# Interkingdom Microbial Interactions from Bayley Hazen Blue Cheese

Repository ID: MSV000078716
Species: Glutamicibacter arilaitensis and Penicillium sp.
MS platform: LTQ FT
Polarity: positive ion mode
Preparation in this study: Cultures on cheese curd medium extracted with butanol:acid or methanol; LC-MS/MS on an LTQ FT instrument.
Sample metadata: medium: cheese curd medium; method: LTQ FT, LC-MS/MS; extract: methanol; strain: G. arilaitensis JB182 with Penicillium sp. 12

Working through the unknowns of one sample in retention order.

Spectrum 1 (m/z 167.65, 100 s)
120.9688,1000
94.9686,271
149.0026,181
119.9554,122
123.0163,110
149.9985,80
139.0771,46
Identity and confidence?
Likely inorganic or metal-containing ion.

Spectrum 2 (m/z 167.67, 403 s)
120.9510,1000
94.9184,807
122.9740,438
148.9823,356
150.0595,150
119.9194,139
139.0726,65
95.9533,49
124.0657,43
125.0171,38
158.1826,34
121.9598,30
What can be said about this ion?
Likely inorganic or metal-containing ion.

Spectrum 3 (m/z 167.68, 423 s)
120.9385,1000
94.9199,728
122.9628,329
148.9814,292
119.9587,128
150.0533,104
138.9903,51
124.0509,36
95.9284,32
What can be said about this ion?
Likely inorganic or metal-containing ion.

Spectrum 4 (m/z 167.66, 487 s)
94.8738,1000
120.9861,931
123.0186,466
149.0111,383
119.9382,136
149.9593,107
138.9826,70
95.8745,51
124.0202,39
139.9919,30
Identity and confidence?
Likely inorganic or metal-containing ion.
